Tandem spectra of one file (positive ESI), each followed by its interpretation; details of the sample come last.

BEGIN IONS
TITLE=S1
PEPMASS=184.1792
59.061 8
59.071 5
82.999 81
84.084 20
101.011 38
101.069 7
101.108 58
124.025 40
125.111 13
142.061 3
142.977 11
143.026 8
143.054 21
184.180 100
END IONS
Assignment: Tentative composition C10H22N3+. This spectrum alone may not be enough to confirm it. Retention time: 3.9 min.

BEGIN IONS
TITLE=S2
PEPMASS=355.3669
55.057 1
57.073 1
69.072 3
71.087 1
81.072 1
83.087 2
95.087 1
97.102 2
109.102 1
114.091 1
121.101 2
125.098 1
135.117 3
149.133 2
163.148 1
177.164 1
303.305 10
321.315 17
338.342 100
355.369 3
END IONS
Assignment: Mass differences fit NH3 to 338.342. Tentative composition C22H47N2O+. Estimated probability 0.81. Retention time: 4.5 min.

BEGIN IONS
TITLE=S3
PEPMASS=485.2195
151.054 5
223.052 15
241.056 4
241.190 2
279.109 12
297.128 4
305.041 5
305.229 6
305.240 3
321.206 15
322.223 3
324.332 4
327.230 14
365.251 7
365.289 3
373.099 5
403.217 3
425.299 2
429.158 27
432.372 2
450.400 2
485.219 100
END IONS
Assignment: Mass differences fit C4H8 to 429.158. Retention time: 2.4 min.

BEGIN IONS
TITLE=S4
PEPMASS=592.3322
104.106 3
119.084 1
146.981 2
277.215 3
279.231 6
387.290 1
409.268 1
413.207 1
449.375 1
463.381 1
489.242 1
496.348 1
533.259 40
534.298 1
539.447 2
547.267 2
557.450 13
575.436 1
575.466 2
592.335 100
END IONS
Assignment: Mass differences fit C3H9N to 533.259. Low-mass fragments fit 104.106 C5H14NO+. Retention time: 1.5 min.

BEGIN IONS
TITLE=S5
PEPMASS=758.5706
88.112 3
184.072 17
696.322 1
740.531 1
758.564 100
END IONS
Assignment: Tentative composition C42H81NO8P+. Estimated probability 0.59. Retention time: 3.6 min.

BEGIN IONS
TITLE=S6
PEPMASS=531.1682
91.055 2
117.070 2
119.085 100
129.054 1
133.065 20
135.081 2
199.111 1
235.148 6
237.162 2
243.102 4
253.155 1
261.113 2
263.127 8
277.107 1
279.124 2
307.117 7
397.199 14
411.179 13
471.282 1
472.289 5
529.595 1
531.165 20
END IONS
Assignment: Low-mass fragments fit 119.085 C9H11+. Tentative formulas, best first: C27H33O7P2+ (score 0.55, explains 91%). Retention time: 2.1 min.

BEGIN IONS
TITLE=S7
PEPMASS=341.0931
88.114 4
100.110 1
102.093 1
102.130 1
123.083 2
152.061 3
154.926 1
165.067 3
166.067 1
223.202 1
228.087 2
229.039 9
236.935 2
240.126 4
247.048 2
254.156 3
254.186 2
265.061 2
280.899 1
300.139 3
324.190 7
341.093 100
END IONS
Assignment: C19H18O4P+; most likely C19H17O4P as [M+H]+. No structure assigned. Retention time: 5.1 min.

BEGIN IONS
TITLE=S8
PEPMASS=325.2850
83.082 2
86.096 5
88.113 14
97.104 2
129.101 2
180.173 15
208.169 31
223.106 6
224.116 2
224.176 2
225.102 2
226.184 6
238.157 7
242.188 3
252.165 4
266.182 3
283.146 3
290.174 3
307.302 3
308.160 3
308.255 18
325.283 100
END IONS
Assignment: Low-mass fragments fit 86.096 C5H12N+. Often a marker: 86.096 (leucine or isoleucine immonium); isomers are possible. Retention time: 4.5 min.

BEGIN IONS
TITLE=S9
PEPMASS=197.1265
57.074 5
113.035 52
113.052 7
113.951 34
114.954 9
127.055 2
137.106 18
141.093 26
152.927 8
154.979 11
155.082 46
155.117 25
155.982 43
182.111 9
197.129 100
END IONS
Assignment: Mass differences fit C2H2O to 155.117, C2H4O2 to 137.106. Retention time: 5.1 min.

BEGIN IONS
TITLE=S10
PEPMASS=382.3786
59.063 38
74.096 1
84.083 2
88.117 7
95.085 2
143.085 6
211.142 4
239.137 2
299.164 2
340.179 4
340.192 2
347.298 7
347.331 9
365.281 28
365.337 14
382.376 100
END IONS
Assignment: Low-mass fragments fit 143.085 C11H11+, 95.085 C7H11+. Retention time: 4.4 min.

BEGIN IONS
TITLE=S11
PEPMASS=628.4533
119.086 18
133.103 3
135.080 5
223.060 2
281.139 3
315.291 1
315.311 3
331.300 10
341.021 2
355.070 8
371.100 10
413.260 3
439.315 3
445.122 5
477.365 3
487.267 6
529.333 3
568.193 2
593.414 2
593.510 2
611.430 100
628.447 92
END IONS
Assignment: Mass differences fit NH3 to 611.430. Low-mass fragments fit 119.086 C9H11+. Tentative formulas, best first: C31H67NO9P+ (score 0.19, explains 59%). Retention time: 4.1 min.

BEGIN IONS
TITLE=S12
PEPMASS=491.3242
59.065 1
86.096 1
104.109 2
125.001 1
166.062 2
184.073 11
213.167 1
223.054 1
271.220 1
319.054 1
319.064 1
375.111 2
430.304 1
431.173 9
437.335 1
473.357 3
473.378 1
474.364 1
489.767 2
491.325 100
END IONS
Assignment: Tentatively the lipid SM 19:2;O2 (C24H47N2O6P, [M+H]+). Retention time: 1.3 min.

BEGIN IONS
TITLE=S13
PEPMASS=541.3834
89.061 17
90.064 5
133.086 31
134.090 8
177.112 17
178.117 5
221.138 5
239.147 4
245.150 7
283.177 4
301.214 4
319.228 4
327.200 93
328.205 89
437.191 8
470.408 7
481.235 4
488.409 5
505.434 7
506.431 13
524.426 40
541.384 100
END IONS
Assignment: Low-mass fragments fit 133.086 C6H13O3+, 89.061 C4H9O2+. Often a marker: 133.086 (polyethylene glycol unit), 89.061 (polyethylene glycol unit); isomers are possible. Retention time: 2.3 min.

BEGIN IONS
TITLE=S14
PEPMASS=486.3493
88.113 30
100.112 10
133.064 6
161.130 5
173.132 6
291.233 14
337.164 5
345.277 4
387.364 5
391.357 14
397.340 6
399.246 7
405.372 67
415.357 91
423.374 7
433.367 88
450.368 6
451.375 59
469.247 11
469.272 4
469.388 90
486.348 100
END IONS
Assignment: Low-mass fragments fit 173.132 C13H17+, 100.112 C6H14N+. Retention time: 1.2 min.

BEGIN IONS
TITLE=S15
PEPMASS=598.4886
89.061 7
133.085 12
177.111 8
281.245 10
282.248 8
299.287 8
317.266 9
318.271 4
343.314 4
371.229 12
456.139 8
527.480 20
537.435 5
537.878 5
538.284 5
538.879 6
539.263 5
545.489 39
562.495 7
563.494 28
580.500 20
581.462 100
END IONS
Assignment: Mass differences fit NH3 to 581.462. Tentative composition C31H68NO9+. This scan alone may not settle the call. Retention time: 2.9 min.

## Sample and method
Sample: method: positive mode; run type: pooled QC
Study: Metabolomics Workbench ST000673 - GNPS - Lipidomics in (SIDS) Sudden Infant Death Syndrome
